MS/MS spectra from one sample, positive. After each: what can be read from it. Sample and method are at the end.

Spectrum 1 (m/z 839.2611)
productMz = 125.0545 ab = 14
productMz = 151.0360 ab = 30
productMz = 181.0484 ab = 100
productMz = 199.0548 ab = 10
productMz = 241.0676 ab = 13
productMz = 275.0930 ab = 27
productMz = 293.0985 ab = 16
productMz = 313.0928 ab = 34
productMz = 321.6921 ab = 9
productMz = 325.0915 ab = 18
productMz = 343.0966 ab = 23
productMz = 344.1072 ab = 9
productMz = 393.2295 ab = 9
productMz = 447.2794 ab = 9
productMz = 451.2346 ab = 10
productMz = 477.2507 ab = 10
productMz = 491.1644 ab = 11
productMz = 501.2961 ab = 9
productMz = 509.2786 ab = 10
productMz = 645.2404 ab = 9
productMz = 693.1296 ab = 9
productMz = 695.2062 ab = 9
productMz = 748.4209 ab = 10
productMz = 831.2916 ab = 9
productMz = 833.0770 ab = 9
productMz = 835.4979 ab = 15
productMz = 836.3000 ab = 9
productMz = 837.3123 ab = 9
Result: Ion C38H47O21+, likely [M+H]+ of C38H46O21; structure open. Likely class: Tannins. A better scan would help confirm this. It comes off at 2.8 min.
Fragment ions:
- m/z 695.2062 C28H39O20+
- m/z 693.1296 C30H29O19+
- m/z 645.2404 C29H41O16+
- m/z 491.1644 C28H27O8+
- m/z 451.2346 C24H35O8+
- m/z 393.2295 C22H33O6+
- m/z 343.0966 C22H15O4+
- m/z 325.0915 C15H17O8+
- m/z 313.0928 C14H17O8+
- m/z 293.0985 C15H17O6+
- m/z 275.0930 C15H15O5+
- m/z 241.0676 C11H13O6+
- m/z 181.0484 C9H9O4+

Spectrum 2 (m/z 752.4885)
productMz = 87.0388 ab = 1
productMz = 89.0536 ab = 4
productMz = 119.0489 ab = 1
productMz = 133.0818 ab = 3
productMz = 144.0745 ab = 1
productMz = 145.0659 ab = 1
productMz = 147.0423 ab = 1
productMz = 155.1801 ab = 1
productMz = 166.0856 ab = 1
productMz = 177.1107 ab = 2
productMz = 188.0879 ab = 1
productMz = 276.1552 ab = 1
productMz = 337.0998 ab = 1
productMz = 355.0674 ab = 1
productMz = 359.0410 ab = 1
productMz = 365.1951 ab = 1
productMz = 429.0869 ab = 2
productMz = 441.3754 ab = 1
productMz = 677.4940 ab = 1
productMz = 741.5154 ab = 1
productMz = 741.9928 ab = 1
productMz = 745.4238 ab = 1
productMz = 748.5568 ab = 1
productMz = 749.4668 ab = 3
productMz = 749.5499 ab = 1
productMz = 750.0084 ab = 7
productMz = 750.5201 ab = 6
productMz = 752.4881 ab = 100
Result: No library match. No confident formula. Low-mass fragments fit 155.1801 C11H23+, 144.0745 C5H10N3O2+. It comes off at 5.8 min.

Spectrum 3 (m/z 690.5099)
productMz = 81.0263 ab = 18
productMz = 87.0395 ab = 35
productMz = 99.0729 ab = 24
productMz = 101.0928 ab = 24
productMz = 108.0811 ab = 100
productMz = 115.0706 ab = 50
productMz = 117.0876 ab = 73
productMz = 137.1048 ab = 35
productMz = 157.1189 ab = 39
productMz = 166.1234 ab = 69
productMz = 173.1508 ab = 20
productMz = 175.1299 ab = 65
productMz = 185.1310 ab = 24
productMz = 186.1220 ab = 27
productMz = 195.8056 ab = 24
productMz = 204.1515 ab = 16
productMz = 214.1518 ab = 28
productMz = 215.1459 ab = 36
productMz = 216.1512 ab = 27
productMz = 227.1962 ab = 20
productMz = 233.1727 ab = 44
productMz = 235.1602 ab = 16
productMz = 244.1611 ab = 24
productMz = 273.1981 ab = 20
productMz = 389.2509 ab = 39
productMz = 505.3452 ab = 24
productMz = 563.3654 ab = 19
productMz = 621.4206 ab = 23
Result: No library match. No confident formula. Low-mass fragments fit 166.1234 C10H16NO+, 108.0811 C7H10N+. It comes off at 6.8 min.

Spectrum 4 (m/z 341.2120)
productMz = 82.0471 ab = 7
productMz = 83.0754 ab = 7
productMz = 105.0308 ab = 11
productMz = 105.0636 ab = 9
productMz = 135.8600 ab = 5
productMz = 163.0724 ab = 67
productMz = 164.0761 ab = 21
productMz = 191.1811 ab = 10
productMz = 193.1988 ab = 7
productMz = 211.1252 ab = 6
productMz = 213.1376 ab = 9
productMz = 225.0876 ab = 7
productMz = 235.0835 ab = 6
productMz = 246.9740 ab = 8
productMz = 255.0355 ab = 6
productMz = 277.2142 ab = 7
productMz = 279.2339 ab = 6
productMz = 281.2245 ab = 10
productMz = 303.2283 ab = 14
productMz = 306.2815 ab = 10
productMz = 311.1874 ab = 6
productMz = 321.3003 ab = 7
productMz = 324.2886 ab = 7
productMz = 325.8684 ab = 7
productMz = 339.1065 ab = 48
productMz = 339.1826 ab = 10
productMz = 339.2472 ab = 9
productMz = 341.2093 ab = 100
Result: Tentative composition C20H30NaO3+. Another ion of the same compound would help confirm this. It comes off at 4.4 min.

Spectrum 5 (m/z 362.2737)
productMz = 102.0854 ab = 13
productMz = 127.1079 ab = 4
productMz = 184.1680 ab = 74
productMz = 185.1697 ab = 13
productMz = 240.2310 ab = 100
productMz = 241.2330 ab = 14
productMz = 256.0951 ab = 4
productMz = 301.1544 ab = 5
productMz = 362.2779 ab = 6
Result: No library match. Ranked ion formulas (unconfirmed): C19H40NO3S+ (score 0.11, explains 43%). It comes off at 3.8 min.

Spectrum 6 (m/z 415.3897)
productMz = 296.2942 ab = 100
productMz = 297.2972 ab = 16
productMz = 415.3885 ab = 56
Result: Likely CCCCCCCCCCCCCCCC(=O)NCCC[N+](C)(C)CC(O)CO or a close isomer (C24H51N2O3, [M]+). Likely class: Fatty Acyls. It comes off at 4.4 min.
Fragment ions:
- m/z 415.3885 C24H51N2O3+ precursor
- m/z 296.2942 C19H38NO+
Candidates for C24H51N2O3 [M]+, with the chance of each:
- CCCCCCCCCCCCCCCC(=O)NCCC[N+](C)(C)CC(O)CO: 0.70
- something else: 0.30

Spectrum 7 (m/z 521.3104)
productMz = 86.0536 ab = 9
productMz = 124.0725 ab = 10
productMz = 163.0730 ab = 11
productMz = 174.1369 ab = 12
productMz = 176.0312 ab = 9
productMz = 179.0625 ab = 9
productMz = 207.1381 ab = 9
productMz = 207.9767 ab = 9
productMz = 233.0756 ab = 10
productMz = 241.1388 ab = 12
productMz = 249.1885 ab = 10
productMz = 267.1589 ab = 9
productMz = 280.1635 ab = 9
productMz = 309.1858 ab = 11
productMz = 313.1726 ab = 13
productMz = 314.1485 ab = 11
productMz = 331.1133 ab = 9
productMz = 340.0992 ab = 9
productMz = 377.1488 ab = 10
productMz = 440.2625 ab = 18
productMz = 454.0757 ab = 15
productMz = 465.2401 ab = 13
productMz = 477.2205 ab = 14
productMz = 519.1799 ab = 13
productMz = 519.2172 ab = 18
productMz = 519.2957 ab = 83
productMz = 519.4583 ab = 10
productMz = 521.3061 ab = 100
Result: Tentative composition C29H45O8+. Another ion of the same compound would help confirm this. It comes off at 3.3 min.

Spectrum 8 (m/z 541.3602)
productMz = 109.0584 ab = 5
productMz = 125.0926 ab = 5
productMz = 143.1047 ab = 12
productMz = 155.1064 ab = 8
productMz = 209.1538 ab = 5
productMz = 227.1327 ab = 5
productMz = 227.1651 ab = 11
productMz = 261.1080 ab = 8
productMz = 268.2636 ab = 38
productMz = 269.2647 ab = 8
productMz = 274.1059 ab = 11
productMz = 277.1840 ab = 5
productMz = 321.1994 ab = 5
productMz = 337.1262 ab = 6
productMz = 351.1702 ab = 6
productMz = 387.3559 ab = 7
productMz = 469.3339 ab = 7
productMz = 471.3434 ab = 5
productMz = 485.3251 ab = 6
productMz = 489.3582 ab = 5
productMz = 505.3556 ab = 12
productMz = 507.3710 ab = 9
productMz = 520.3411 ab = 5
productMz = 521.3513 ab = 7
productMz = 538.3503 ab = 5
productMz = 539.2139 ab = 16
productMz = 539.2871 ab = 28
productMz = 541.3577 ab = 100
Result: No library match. No confident formula. Precursor loses HF to 521.3513, H2S to 507.3710. It comes off at 3.8 min.

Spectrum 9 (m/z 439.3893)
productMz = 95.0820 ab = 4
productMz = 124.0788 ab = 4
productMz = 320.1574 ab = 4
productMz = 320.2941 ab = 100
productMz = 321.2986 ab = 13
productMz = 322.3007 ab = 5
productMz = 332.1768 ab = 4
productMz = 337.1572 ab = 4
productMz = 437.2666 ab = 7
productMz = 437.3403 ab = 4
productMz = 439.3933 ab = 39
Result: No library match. Ranked ion formulas (unconfirmed): C26H51N2O3+ (score 0.09, explains 27%). It comes off at 4.3 min.

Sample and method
Species: Homo sapiens
Acquired on: maXis
Study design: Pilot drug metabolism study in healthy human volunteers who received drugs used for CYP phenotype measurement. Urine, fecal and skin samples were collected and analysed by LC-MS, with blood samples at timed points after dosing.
Clinical group: healthy
Material: skin
Dataset: DrugMetabolism
